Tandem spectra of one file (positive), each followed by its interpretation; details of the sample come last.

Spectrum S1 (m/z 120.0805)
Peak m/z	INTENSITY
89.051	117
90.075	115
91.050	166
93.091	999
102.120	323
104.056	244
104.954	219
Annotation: Ion formula probably C8H10N+. A better scan would help confirm this. Much of the strong signal is not assigned to this ion. Retention 8.2 min.

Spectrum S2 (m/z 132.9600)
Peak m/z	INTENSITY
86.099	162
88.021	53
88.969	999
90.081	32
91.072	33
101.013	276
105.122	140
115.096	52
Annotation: Likely inorganic or metal-containing ion. A better scan would help confirm this. (p = 0.78). Retention 8.2 min.

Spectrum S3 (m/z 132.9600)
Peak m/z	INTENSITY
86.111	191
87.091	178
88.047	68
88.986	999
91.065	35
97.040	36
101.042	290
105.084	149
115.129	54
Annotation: Likely inorganic or metal-containing ion. A better scan would help confirm this. (p = 0.78). Retention 8.2 min.

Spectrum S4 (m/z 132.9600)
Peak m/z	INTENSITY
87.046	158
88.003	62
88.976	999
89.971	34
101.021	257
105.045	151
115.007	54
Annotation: Likely inorganic or metal-containing ion. A better scan would help confirm this. (p = 0.78). Retention 8.3 min.

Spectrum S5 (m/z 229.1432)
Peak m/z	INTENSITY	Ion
111.110	62
129.085	336
141.129	44
147.054	397
193.097	128
197.070	40
211.134	999	C12H19O3+ loss of H2O
Annotation: Ion C12H21O4+, likely [M+H]+ of C12H20O4; structure open. (p = 0.72). Retention 8.3 min.

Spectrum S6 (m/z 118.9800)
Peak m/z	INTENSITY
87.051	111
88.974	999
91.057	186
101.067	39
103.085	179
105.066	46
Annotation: Likely inorganic or metal-containing ion. A better scan would help confirm this. (p = 0.78). Retention 8.2 min.

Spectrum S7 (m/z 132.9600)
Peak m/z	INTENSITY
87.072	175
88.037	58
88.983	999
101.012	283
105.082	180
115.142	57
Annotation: Likely inorganic or metal-containing ion. A better scan would help confirm this. (p = 0.78). Retention 8.3 min.

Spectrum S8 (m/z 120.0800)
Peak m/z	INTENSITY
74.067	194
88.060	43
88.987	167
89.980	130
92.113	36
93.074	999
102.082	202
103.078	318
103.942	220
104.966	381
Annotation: Ion formula probably C8H10N+. A better scan would help confirm this. Much of the strong signal is not assigned to this ion. Retention 8.3 min.

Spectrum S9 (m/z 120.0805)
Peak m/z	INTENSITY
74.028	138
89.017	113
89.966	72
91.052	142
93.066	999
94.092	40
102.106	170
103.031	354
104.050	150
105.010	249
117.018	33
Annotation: Ion formula probably C8H10N+. A better scan would help confirm this. Much of the strong signal is not assigned to this ion. Retention 8.3 min.

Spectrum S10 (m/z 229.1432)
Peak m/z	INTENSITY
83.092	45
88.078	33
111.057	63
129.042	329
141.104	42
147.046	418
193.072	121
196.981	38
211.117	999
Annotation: Ion formula probably C12H21O4+. A better scan would help confirm this. Much of the strong signal is not assigned to this ion. Retention 8.3 min.

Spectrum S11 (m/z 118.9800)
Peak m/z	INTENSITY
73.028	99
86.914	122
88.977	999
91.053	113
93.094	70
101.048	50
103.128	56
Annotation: Likely inorganic or metal-containing ion. A better scan would help confirm this. (p = 0.78). Retention 8.3 min.

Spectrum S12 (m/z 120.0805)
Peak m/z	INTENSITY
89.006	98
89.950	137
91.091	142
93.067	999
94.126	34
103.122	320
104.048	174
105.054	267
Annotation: Ion formula probably C8H10N+. A better scan would help confirm this. Much of the strong signal is not assigned to this ion. Retention 8.3 min.

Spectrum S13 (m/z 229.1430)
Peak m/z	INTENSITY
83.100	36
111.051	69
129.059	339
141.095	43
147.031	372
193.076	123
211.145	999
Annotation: Ion formula probably C12H21O4+. A better scan would help confirm this. Much of the strong signal is not assigned to this ion. Retention 8.2 min.

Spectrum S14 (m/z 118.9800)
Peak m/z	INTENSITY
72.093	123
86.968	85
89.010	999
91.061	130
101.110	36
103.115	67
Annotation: Likely inorganic or metal-containing ion. A better scan would help confirm this. (p = 0.78). Retention 8.3 min.

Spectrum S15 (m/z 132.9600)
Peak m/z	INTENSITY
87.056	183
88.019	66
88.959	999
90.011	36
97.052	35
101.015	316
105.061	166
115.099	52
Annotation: Likely inorganic or metal-containing ion. A better scan would help confirm this. (p = 0.78). Retention 8.3 min.

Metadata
Species: Homo sapiens
Instrument: LTQ Orbitrap Velos (Thermo Scientific)
This injection: material: maternal plasma
Project: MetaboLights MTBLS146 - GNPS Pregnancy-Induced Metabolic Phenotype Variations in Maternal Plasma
Tags: Homo sapiens
